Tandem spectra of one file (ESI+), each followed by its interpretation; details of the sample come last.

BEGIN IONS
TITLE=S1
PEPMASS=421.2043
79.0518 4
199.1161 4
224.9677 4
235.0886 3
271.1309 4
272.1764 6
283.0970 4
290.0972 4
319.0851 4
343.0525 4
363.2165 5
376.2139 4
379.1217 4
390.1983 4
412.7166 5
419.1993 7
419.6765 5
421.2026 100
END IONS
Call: Tentative composition C17H34NaO10+. Another ion of the same compound would help confirm this. Retention 2.8 min.

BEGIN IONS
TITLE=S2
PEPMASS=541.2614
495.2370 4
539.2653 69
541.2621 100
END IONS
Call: Tentative composition C22H46KO12+. Another ion of the same compound would help confirm this. Retention 2.8 min.

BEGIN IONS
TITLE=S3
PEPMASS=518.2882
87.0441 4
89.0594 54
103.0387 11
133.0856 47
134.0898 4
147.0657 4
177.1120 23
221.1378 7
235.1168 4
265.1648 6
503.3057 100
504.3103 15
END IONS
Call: Fragments with one fitting formula: 103.0387 C4H7O3+, 89.0594 C4H9O2+. Often a marker: 89.0594 (polyethylene glycol unit); isomers are possible. Retention 2.8 min.

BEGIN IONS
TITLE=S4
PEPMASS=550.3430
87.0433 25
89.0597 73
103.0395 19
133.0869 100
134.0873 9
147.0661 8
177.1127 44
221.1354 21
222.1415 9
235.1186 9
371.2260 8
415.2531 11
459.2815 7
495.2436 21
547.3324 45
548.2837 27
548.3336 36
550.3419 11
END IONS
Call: Ion C23H52NO13+, likely [M+NH4]+ of C23H48O13; structure open. Retention 2.9 min.

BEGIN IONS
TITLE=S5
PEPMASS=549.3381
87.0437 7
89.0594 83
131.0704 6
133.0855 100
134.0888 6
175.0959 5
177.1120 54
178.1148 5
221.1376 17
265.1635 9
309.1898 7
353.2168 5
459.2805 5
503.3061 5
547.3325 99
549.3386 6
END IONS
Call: Fragments with one fitting formula: 131.0704 C6H11O3+, 89.0594 C4H9O2+, 87.0437 C4H7O2+. Often a marker: 89.0594 (polyethylene glycol unit); isomers are possible. Retention 2.9 min.

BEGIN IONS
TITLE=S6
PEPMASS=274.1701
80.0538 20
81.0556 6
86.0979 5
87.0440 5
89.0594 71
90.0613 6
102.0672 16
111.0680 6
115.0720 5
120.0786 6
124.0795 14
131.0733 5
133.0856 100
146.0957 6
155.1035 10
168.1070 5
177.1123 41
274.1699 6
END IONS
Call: No confident match or formula. Retention 2.9 min.

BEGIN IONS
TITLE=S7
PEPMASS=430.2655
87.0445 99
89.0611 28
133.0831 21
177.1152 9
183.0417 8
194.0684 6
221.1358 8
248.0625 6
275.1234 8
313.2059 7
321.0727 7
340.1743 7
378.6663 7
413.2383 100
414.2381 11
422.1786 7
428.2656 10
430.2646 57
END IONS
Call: Losses from the precursor: NH3 to 413.2383. Fragments with one fitting formula: 87.0445 C4H7O2+. Retention 2.9 min.

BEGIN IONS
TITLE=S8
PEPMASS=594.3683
87.0441 9 C4H7O2+
89.0594 90 C4H9O2+
131.0685 5
133.0856 100
175.0944 8
177.1118 43
178.1153 6
221.1388 15
265.1635 9 C12H25O6+
283.1747 5 C12H27O7+
309.1918 7 C14H29O7+
353.2163 8
371.2268 5 C16H35O9+
503.3124 4
547.3354 6
591.3589 93
592.3615 44
594.3637 7
END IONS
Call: Ion C25H56NO14+, likely [M+NH4]+ of C25H52O14; structure open. Class: Organooxygen compounds. Retention 3.0 min.
Structure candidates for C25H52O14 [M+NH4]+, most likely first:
  OCCOCCOCCOCCOCCOCCOCCOCCOCCOCCOCCOCCOCO (in silico), p=0.08
  OCCOCCOCCOCCOCCOCCOCCOCCOCCOCCOCCOCC(O)CO (in silico), p=0.05
  something else, p=0.87

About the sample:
Source: Homo sapiens
Mass spectrometer: maXis impact HD
Method: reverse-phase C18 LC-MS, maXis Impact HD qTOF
Extract: 90% ethanol-water
Material: stool (fecal swab)
Study: American Gut Phase 1 - Metabolomics
